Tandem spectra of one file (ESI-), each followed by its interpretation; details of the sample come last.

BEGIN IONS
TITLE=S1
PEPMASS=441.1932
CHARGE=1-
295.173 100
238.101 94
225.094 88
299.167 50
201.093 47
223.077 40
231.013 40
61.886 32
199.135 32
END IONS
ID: Composition C25H29O7-; not identified further. A better scan would help confirm this. (p = 0.91). Retention 4.7 min. Collision energy 30.
Assigned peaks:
  m/z 199.135 C11H19O3-
  m/z 201.093 C13H13O2-
  m/z 223.077 C15H11O2-
  m/z 238.101 C16H14O2-•
  m/z 299.167 C19H23O3-
Chance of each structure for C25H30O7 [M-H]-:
  0.10 C=C1C2(C)CC3=C(C)C4(C=CC(=O)OC4(C)C)CCC3(C)C13C(=O)OC(C)C3(O)C(=O)O2
  0.90 not listed

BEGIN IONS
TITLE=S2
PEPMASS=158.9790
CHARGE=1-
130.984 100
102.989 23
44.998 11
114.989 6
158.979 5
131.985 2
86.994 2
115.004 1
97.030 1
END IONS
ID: Probably not a sample metabolite as such: magnesium adduct ion, MgC3H3O6-. (p = 0.86). Retention 4.6 min. Collision energy 30.

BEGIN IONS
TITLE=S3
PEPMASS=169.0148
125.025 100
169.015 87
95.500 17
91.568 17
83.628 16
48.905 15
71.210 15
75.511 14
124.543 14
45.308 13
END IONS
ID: Composition C7H5O5-; not identified further. A better scan would help confirm this. Retention 4.6 min. Collision energy 30.

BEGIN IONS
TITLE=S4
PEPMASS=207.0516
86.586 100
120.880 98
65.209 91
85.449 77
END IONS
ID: Composition C7H11O7-; not identified further. A better scan would help confirm this. Some main peaks are unassigned, so the spectrum may be mixed. Retention 4.5 min. Collision energy 30.

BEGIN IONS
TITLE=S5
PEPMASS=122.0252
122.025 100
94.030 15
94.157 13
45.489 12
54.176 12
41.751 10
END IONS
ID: Composition C6H4NO2-; not identified further. A better scan would help confirm this. Retention 4.6 min. Collision energy 30.

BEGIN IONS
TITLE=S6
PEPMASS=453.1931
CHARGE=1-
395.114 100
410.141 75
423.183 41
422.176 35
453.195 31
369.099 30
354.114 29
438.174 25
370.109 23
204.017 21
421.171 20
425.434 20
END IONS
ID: Ion C26H29O7-, likely [M-H]- of C26H30O7; structure open. A better scan would help confirm this. (p = 0.75). Retention 4.7 min. Collision energy 30.
Assigned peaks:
  m/z 354.114 C20H18O6-•
  m/z 369.099 C20H17O7- (C6H12 lost)
  m/z 395.114 C22H19O7- (C4H10 lost)
  m/z 422.176 C25H26O6-•
  m/z 423.183 C25H27O6- (CH2O lost)
  m/z 453.195 C26H29O7- (precursor)
Chance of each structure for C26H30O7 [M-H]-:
  0.34 dodoviscin H, COc1c(-c2cc(CC=C(C)C)c(O)c(CCC(C)CO)c2)oc2cc(O)cc(O)c2c1=O
  0.66 not listed

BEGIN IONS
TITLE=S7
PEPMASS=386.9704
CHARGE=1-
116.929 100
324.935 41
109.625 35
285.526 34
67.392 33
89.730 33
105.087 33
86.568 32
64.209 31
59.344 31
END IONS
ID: Reads as inorganic or metal-containing ion. A better scan would help confirm this. (p = 0.78). Retention 4.6 min. Collision energy 30.

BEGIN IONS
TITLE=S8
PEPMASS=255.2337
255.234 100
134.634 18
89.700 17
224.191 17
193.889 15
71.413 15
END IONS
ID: Composition C16H31O2-; not identified further. A better scan would help confirm this. The spectrum may be mixed. Retention 4.6 min. Collision energy 30.

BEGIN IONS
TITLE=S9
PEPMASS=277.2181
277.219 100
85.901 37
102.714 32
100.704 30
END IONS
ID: Tentative composition C18H29O2-. A better scan would help confirm this. Retention 4.6 min. Collision energy 30.

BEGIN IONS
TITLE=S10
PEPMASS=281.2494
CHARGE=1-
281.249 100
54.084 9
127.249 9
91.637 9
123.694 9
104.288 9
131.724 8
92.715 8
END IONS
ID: Tentative composition C18H33O2-. A better scan would help confirm this. Retention 4.5 min. Collision energy 30.

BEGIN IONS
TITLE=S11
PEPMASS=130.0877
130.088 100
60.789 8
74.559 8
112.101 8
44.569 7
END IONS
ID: Composition C6H12NO2-; not identified further. A better scan would help confirm this. Retention 4.6 min. Collision energy 30.

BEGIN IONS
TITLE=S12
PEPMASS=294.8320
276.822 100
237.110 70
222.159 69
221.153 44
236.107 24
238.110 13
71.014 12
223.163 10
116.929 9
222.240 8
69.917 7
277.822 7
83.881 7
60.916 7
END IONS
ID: Reads as inorganic or metal-containing ion. A better scan would help confirm this. (p = 0.78) The spectrum may be mixed. Retention 4.7 min. Collision energy 30.

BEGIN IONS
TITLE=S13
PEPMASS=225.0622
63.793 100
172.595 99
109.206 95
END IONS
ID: Composition C7H13O8-; not identified further. A better scan would help confirm this. Some main peaks are unassigned, so the spectrum may be mixed. Retention 4.7 min. Collision energy 30.

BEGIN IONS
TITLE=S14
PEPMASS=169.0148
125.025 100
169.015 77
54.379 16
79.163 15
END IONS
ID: Ion C7H5O5-, likely [M-H]- of C7H6O5; structure open. A better scan would help confirm this. (p = 0.88). Retention 4.7 min. Collision energy 30.
Assigned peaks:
  m/z 125.025 C6H5O3- (CO2 lost)
  m/z 169.015 C7H5O5- (precursor)
Chance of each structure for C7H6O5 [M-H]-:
  0.30 Phloroglucinol carboxylic acid, O=C(O)c1c(O)cc(O)cc1O
  0.11 Gallic acid, O=C(O)c1cc(O)c(O)c(O)c1
  0.59 not listed

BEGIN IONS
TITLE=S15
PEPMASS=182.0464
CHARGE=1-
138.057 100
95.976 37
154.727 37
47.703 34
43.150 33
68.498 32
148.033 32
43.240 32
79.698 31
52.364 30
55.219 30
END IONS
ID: Ion C8H8NO4-, likely [M-H]- of C8H9NO4; structure open. Some main peaks are unassigned, so the spectrum may be mixed. Retention 4.6 min. Collision energy 30.

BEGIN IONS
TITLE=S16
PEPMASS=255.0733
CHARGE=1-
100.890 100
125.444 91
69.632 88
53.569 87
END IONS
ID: Tentative composition C8H15O9-. This ion alone may not settle the call. Retention 4.7 min. Collision energy 30.

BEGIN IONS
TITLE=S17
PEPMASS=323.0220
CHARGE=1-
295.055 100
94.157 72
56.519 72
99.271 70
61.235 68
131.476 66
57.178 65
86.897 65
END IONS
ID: Reads as inorganic or metal-containing ion. A better scan would help confirm this. (p = 0.78). Retention 4.6 min. Collision energy 30.

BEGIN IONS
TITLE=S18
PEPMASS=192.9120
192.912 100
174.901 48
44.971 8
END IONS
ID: Reads as inorganic or metal-containing ion. A better scan would help confirm this. (p = 0.78). Retention 4.5 min. Collision energy 30.

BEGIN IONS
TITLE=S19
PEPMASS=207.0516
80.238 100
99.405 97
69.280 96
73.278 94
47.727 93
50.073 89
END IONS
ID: Composition C7H11O7-; not identified further. A better scan would help confirm this. Some main peaks are unassigned, so the spectrum may be mixed. Retention 4.6 min. Collision energy 30.

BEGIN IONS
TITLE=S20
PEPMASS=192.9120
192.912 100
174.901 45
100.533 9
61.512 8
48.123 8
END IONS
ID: Reads as inorganic or metal-containing ion. A better scan would help confirm this. (p = 0.78). Retention 4.7 min. Collision energy 30.

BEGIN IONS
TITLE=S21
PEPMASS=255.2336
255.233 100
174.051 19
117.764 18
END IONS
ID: Tentative composition C16H31O2-. A better scan would help confirm this. The spectrum may be mixed. Retention 4.5 min. Collision energy 30.

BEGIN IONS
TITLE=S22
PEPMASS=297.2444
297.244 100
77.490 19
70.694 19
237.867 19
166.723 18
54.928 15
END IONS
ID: Composition C18H33O3-; not identified further. A better scan would help confirm this. Retention 4.6 min. Collision energy 30.

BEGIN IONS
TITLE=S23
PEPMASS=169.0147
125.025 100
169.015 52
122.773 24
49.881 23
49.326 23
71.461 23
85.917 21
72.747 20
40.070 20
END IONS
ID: Composition C7H5O5-; not identified further. A better scan would help confirm this. Some main peaks are unassigned, so the spectrum may be mixed. Retention 4.5 min. Collision energy 30.

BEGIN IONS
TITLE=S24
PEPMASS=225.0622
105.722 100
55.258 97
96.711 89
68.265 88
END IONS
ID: Composition C7H13O8-; not identified further. A better scan would help confirm this. Some main peaks are unassigned, so the spectrum may be mixed. Retention 4.6 min. Collision energy 30.

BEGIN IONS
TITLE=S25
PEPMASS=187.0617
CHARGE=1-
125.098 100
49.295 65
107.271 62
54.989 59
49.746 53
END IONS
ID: Composition C8H11O5-; not identified further. A better scan would help confirm this. Some main peaks are unassigned, so the spectrum may be mixed. Retention 4.6 min. Collision energy 30.

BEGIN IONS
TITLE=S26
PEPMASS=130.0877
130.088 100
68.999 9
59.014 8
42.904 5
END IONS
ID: Ion C6H12NO2-, likely [M-H]- of C6H13NO2; structure open. (p = 0.80). Retention 4.6 min. Collision energy 30.
Assigned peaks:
  m/z 59.014 C2H3O2- (C4H9N lost)
  m/z 68.999 C3HO2- (C3H11N lost)
  m/z 130.088 C6H12NO2- (precursor)
Chance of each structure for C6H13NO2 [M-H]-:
  0.15 beta-Homovaline, CC(C)C(N)CC(=O)O
  0.03 3-Aminocaproic acid, CCCC(N)CC(=O)O
  0.82 not listed

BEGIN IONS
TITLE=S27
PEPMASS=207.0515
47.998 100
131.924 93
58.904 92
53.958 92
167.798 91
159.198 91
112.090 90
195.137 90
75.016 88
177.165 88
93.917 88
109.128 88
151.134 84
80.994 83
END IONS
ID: Composition C7H11O7-; not identified further. A better scan would help confirm this. Some main peaks are unassigned, so the spectrum may be mixed. Retention 4.7 min. Collision energy 30.

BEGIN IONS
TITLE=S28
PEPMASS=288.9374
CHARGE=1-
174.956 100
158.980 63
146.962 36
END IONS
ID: Reads as inorganic or metal-containing ion. (p = 0.80). Retention 4.7 min. Collision energy 30.

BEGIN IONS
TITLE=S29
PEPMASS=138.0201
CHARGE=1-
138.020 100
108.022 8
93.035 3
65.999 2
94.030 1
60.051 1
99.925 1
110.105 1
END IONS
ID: Ion C6H4NO3-, likely [M-H]- of C6H5NO3; structure open. Retention 4.7 min. Collision energy 30.

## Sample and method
Acquired on: Thermo Orbitrap Exploris 120
Preparation in this study: Milk culture extracted with methanol and methyl tert-butyl ether, filtered 0.22 um; reversed-phase UHPLC (HSS T3) on Orbitrap, full scan m/z 70-1050, positive and negative ESI; Compound Discoverer.
Study design: Psychrophilic and thermophilic bacterial isolates from raw cow milk were re-inoculated into sterilized milk to profile their metabolites. The study asks how the two groups differ in metabolic signatures relevant to milk spoilage and safety. Each isolate has one run per ion mode.
This injection: method: negative ion mode; treatment: thermophilic isolate inoculated, 55 C for 48 hours; group: thermophile; strain: isolate FR1; material: sterilized milk culture
Study: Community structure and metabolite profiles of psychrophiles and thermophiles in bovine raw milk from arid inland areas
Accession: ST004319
